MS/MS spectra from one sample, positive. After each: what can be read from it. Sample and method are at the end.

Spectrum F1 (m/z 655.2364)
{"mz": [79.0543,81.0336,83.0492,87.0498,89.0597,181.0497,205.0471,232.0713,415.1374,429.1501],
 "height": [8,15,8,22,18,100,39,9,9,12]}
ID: C32H40NaO13+; most likely C32H40O13 as [M+Na]+. No structure assigned. A better scan would help confirm this. Estimated probability 0.84. RT = 3.3 min

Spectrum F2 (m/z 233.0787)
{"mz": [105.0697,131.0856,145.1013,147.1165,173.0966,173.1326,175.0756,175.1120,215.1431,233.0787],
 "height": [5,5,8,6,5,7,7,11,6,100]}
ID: Peaks explained: 175.0756 C11H11O2+, 131.0856 C10H11+. Ion formula probably C11H14NaO4+. Estimated probability 0.59. RT = 3.3 min

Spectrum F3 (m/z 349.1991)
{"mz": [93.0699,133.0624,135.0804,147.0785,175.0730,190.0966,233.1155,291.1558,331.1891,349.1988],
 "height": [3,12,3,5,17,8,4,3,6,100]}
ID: Precursor loses H2O to 331.1891. Fragment formulas: 175.0730 C9H12NaO2+, 133.0624 C7H10NaO+. Ion formula probably C18H30NaO5+. Estimated probability 0.56. RT = 3.7 min

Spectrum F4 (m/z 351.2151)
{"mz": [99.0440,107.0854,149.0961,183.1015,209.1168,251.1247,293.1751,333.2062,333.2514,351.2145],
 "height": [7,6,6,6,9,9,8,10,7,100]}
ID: Small ions: 149.0961 C10H13O+, 107.0854 C8H11+, 99.0440 C5H7O2+. RT = 3.6 min

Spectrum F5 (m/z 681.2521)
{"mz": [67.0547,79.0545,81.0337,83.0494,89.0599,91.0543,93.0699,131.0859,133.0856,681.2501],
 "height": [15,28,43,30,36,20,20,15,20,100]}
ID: Small ions: 133.0856 C6H13O3+, 93.0699 C7H9+, 91.0543 C7H7+, 89.0599 C4H9O2+, 83.0494 C5H7O+, 81.0337 C5H5O+, 79.0545 C6H7+, 67.0547 C5H7+. Possible markers: 133.0856 (polyethylene glycol unit), 91.0543 (benzyl or tropylium), 89.0599 (polyethylene glycol unit). Candidate ion formulas, none certain: C29H46O16P+, score 0.41; C34H42NaO13+, score 0.15; C36H41O13+, score 0.11. RT = 3.4 min

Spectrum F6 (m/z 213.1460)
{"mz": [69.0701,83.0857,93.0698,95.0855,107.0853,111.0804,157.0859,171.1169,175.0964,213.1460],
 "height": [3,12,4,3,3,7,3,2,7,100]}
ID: Fragment formulas: 111.0804 C7H11O+, 83.0857 C6H11+. Ion formula probably C10H22NaO3+. Estimated probability 0.77. RT = 3.6 min

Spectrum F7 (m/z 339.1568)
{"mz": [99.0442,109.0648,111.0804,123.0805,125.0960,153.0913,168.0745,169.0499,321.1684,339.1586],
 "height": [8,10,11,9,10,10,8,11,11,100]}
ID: Fragment formulas: 169.0499 C8H9O4+, 153.0913 C9H13O2+, 125.0960 C8H13O+, 123.0805 C8H11O+, 111.0804 C7H11O+, 109.0648 C7H9O+. Ion formula probably C19H24NaO4+. Estimated probability 0.66. RT = 3.3 min.
Ranked candidates for C19H24O4 [M+Na]+: CC(C)(c1ccc(OCCO)cc1)c1ccc(OCCO)cc1: 0.25; something else: 0.75

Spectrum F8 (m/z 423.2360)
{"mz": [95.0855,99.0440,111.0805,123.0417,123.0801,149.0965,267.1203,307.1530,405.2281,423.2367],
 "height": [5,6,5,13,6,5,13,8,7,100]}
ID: Ion formula probably C21H36NaO7+. A better scan would help confirm this. Estimated probability 0.77. RT = 3.4 min

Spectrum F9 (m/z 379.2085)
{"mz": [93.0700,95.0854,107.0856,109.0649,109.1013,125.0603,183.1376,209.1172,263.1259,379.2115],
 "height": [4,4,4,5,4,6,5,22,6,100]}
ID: Small ions: 125.0603 C7H9O2+, 109.1013 C8H13+, 109.0649 C7H9O+, 107.0856 C8H11+, 95.0854 C7H11+, 93.0700 C7H9+. Candidate ion formulas, none certain: C19H32NaO6+, score 0.23. RT = 3.3 min

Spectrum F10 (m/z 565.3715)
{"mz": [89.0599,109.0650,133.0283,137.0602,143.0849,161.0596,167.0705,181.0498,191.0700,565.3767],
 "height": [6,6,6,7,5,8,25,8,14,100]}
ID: Small ions: 167.0705 C9H11O3+, 137.0602 C8H9O2+, 109.0650 C7H9O+, 89.0599 C4H9O2+. Possible markers: 89.0599 (polyethylene glycol unit). Candidate ion formulas, none certain: C30H54NaO8+, score 0.21. RT = 3.7 min

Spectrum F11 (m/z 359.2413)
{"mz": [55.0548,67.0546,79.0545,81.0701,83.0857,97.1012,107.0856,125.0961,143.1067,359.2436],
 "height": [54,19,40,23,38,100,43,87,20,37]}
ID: Small ions: 143.1067 C8H15O2+, 125.0961 C8H13O+, 107.0856 C8H11+, 97.1012 C7H13+, 83.0857 C6H11+, 81.0701 C6H9+, 79.0545 C6H7+, 55.0548 C4H7+. RT = 3.7 min

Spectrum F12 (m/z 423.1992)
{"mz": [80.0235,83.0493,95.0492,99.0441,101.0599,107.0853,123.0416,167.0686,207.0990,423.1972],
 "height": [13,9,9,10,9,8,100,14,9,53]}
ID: Ion formula probably C20H32NaO8+. Another ion of the same compound would help confirm this. Estimated probability 0.84. RT = 3.6 min

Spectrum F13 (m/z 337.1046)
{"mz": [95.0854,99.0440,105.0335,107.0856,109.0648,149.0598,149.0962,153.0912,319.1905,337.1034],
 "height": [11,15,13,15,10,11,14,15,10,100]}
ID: Ion formula probably C18H18NaO5+. A better scan would help confirm this. Estimated probability 0.80. RT = 3.7 min

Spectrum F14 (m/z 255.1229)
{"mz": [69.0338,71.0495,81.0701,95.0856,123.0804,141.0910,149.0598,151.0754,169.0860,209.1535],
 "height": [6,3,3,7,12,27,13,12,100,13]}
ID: Precursor loses C5H8O4 to 123.0804. Assigned ions: 169.0860 C9H13O3+, 151.0754 C9H11O2+, 149.0598 C9H9O2+, 141.0910 C8H13O2+, 123.0804 C8H11O+, 95.0856 C7H11+. C13H19O5+; most likely C13H18O5 as [M+H]+. No structure assigned. Estimated probability 0.86. RT = 3.2 min

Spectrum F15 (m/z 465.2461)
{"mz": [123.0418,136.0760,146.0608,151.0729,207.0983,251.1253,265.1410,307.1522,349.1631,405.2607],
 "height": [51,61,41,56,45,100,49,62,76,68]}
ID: Small ions: 136.0760 C8H10NO+. Possible markers: 136.0760 (tyrosine immonium). RT = 3.5 min

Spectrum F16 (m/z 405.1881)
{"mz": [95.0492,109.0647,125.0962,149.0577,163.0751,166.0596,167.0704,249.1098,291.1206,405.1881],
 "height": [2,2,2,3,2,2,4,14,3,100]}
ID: Main product ions: 249.1098 C12H18NaO4+, 167.0704 C9H11O3+, 149.0577 C7H10NaO2+. C20H30NaO7+; most likely C20H30O7 as [M+Na]+. No structure assigned. Estimated probability 0.88. RT = 3.6 min.
Ranked candidates for C20H30O7 [M+Na]+: Botcinin I, CCCCC(=O)C=CC(=O)OC1C(C)OC2(C)C(O)C(C)C(=O)OC2C1C: 0.23; something else: 0.77

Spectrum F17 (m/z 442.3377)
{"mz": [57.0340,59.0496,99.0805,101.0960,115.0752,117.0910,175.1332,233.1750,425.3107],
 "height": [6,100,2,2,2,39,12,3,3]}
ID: Fragments: 175.1332 C9H19O3+, 117.0910 C6H13O2+, 59.0496 C3H7O+, 57.0340 C3H5O+. Likely PPG (7), CC(O)COC(C)COC(C)COC(C)COC(C)COC(C)COC(C)CO (C21H44O8, [M+NH4]+). Estimated probability 0.86. RT = 3.7 min.
Ranked candidates for C21H44O8 [M+NH4]+: PPG (7), CC(O)COC(C)COC(C)COC(C)COC(C)COC(C)COC(C)CO: 0.86; CC(O)COCC(C)OCC(C)OCC(C)OCC(C)OCC(C)OCC(C)O: 0.03; something else: 0.11

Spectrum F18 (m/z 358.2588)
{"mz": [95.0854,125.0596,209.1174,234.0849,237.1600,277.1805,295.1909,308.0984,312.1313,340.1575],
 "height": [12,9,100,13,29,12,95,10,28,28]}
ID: Small ions: 125.0596 C7H9O2+, 95.0854 C7H11+. Candidate ion formulas, none certain: C19H36NO5+, score 0.37. RT = 3.5 min

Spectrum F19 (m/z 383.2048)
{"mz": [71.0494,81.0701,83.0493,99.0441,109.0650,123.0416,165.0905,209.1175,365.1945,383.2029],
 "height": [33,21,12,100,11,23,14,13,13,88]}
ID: Precursor loses H2O to 365.1945. Small ions: 109.0650 C7H9O+, 99.0441 C5H7O2+, 83.0493 C5H7O+, 81.0701 C6H9+, 71.0494 C4H7O+. Candidate ion formulas, none certain: C18H32NaO7+, score 0.09. RT = 3.6 min

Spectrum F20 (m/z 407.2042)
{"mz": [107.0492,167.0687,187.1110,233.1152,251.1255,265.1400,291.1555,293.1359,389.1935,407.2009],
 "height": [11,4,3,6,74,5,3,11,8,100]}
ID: Precursor loses H2O to 389.1935. Small ions: 107.0492 C7H7O+. RT = 3.4 min

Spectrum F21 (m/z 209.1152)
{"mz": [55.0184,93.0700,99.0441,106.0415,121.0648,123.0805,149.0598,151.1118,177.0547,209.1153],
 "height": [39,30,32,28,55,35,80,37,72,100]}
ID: Ion formula probably C10H18NaO3+. The call may need more than this one scan. Estimated probability 0.73. RT = 3.3 min

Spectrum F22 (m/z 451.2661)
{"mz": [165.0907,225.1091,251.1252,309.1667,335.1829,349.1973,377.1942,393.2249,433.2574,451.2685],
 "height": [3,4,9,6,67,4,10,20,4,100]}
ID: C23H40NaO7+; most likely C23H40O7 as [M+Na]+. No structure assigned. A better scan would help confirm this. Estimated probability 0.77. RT = 3.7 min

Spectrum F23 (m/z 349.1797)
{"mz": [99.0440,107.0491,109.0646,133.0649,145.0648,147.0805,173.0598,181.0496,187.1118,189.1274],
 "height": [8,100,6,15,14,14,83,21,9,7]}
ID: Fragments: 173.0598 C11H9O2+, 133.0649 C9H9O+, 107.0491 C7H7O+. Ion formula probably C23H25O3+. Estimated probability 0.58. RT = 3.4 min

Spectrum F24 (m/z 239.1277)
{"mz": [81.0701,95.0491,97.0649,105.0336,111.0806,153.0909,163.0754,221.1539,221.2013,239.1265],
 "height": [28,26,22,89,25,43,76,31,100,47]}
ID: C13H19O4+; most likely C13H18O4 as [M+H]+. No structure assigned. Estimated probability 0.89. RT = 3.7 min

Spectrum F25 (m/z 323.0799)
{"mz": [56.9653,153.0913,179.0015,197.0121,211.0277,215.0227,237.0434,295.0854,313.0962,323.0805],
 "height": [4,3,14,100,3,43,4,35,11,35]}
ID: Likely metal adduct ion. Estimated probability 0.71. RT = 3.7 min

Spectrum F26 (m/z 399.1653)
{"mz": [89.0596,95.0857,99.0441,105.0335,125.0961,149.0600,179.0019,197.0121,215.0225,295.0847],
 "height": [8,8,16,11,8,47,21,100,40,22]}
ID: The ion is C19H27O9+. A better scan would help confirm this. RT = 3.7 min

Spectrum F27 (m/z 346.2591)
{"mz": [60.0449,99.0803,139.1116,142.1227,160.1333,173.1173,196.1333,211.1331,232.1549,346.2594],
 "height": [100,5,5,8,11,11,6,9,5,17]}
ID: Ion formula probably C18H36NO5+. A better scan would help confirm this. Estimated probability 0.75. RT = 3.3 min

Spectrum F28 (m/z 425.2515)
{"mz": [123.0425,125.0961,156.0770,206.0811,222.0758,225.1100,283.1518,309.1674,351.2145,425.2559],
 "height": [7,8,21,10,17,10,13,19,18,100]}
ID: Small ions: 156.0770 C6H10N3O2+, 125.0961 C8H13O+. RT = 3.3 min

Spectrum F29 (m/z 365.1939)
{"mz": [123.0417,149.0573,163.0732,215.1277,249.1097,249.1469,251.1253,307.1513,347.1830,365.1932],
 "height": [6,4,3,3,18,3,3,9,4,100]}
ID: Precursor loses H2O to 347.1830. Ion formula probably C18H30NaO6+. A better scan would help confirm this. Estimated probability 0.70. RT = 3.3 min

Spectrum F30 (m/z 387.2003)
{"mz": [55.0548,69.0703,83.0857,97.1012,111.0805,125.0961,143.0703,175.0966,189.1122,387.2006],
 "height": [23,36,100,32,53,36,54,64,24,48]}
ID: Peaks explained: 175.0966 C8H15O4+, 143.0703 C7H11O3+, 125.0961 C8H13O+, 111.0805 C7H11O+, 83.0857 C6H11+, 69.0703 C5H9+. Ion formula probably C19H31O8+. Estimated probability 0.88. RT = 3.6 min

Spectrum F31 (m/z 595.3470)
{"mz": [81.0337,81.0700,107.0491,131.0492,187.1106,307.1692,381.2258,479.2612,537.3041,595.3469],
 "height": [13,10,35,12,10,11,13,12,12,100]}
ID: Ion formula probably C32H51O10+. A better scan would help confirm this. Estimated probability 0.73. RT = 3.4 min

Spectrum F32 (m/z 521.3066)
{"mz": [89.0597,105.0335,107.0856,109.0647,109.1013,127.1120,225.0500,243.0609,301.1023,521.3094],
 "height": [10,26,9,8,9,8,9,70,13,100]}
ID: Small ions: 127.1120 C8H15O+, 109.1013 C8H13+, 109.0647 C7H9O+, 107.0856 C8H11+, 89.0597 C4H9O2+. RT = 3.7 min

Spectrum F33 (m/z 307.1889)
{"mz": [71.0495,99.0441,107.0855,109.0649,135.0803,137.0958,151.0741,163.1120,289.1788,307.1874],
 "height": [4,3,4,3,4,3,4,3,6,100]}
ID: Precursor loses H2O to 289.1788. Small ions: 163.1120 C11H15O+, 137.0958 C9H13O+, 135.0803 C9H11O+, 109.0649 C7H9O+, 107.0855 C8H11+, 99.0441 C5H7O2+, 71.0495 C4H7O+. RT = 3.7 min

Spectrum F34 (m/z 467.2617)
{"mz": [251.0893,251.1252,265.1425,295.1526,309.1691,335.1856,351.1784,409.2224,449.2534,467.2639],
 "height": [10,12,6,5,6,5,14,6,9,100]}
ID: Peaks explained: 351.1784 C17H28NaO6+, 251.1252 C12H20NaO4+. C23H40NaO8+; most likely C23H40O8 as [M+Na]+. No structure assigned. Estimated probability 0.85. RT = 3.3 min

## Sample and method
Source: Homo sapiens
Acquired on: Q Exactive
Study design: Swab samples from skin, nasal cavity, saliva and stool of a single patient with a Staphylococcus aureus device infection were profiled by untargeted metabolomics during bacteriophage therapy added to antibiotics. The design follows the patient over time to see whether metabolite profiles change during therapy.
Time: day 23
Material: saliva swab
Treatment: bacteriophage therapy with antibiotics
Extract: methanol-water (4:1)
Method: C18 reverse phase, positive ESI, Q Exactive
Clinical group: Staphylococcus aureus device infection
Project: Bacteriophage
MassIVE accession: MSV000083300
